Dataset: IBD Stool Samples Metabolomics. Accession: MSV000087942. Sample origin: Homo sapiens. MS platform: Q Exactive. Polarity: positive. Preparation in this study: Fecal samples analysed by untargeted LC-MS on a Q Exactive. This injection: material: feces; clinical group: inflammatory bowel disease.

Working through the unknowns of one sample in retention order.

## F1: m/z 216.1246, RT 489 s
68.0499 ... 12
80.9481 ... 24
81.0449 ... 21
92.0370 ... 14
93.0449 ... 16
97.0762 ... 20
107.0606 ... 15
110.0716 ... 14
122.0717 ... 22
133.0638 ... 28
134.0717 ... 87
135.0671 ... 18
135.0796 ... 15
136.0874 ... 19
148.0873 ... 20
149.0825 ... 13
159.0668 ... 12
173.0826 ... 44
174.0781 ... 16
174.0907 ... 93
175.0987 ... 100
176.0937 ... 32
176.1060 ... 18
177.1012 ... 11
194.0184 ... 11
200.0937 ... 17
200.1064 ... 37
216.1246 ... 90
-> Ion formula probably C11H14N5+. Another ion of the same compound would help confirm this.
Peaks:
  216.1246 precursor
  200.1064 C11H12N4+•
  200.0937 C10H10N5+ (CH4 lost)
  176.1060 C9H12N4+•
  176.0937 C8H10N5+ (C3H4 lost)
  175.0987 C9H11N4+ (C2H3N lost)
  174.0907 C9H10N4+•
  174.0781 C8H8N5+ (C3H6 lost)
  173.0826 C9H9N4+ (C2H5N lost)
  159.0668 C8H7N4+ (C3H7N lost)
  149.0825 C7H9N4+ (C4H5N lost)
  148.0873 C8H10N3+ (C3H4N2 lost)
  136.0874 C7H10N3+ (C4H4N2 lost)
  135.0796 C7H9N3+•
  135.0671 C6H7N4+ (C5H7N lost)
  134.0717 C7H8N3+ (C4H6N2 lost)
  133.0638 C7H7N3+•
  122.0717 C6H8N3+ (C5H6N2 lost)
  110.0716 C5H8N3+
  107.0606 C6H7N2+
  97.0762 C5H9N2+
  93.0449 C5H5N2+
  92.0370 C5H4N2+•
  81.0449 C4H5N2+
  68.0499 C4H6N+

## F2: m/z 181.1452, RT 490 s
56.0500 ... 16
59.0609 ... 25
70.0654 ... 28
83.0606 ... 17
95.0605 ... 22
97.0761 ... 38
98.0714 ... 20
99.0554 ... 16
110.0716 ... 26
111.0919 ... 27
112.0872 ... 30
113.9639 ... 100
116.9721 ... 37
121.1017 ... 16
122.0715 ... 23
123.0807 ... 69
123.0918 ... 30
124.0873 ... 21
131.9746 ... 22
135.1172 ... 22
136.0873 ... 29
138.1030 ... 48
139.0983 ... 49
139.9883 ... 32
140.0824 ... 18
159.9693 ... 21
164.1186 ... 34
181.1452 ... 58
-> The ion is C9H17N4+. Another ion of the same compound would help confirm this.
Peaks:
  181.1452 precursor
  164.1186 C9H14N3+ (NH3 lost)
  139.0983 C6H11N4+ (C3H6 lost)
  138.1030 C7H12N3+ (C2H5N lost)
  136.0873 C7H10N3+ (C2H7N lost)
  124.0873 C6H10N3+ (C3H7N lost)
  123.0918 C7H11N2+ (C2H6N2 lost)
  122.0715 C6H8N3+ (C3H9N lost)
  112.0872 C5H10N3+ (C4H7N lost)
  111.0919 C6H11N2+ (C3H6N2 lost)
  110.0716 C5H8N3+ (C4H9N lost)
  98.0714 C4H8N3+ (C5H9N lost)
  97.0761 C5H9N2+ (C4H8N2 lost)
  95.0605 C5H7N2+ (C4H10N2 lost)
  83.0606 C4H7N2+ (C5H10N2 lost)
  70.0654 C4H8N+
  59.0609 C2H7N2+
  56.0500 C3H6N+

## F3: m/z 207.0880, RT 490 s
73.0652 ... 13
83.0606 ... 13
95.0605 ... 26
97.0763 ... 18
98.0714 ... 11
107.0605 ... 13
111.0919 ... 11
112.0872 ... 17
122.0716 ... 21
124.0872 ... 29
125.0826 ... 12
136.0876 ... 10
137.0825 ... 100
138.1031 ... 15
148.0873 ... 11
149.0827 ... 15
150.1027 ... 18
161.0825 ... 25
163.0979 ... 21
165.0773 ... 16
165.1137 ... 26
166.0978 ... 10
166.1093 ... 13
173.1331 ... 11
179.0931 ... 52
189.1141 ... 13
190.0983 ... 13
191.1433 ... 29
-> Ion formula probably C9H11N4O2+.
Peaks:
  179.0931 C8H11N4O+ (CO lost)
  165.0773 C7H9N4O+ (C2H2O lost)
  163.0979 C8H11N4+ (CO2 lost)
  161.0825 C8H9N4+ (CH2O2 lost)
  149.0827 C7H9N4+ (C2H2O2 lost)
  148.0873 C8H10N3+ (CHNO2 lost)
  137.0825 C6H9N4+ (C3H2O2 lost)
  136.0876 C7H10N3+ (C2HNO2 lost)
  125.0826 C5H9N4+ (C4H2O2 lost)
  124.0872 C6H10N3+ (C3HNO2 lost)
  122.0716 C6H8N3+ (C3H3NO2 lost)
  111.0919 C6H11N2+ (C3N2O2 lost)
  107.0605 C6H7N2+
  98.0714 C4H8N3+
  97.0763 C5H9N2+
  95.0605 C5H7N2+
  83.0606 C4H7N2+
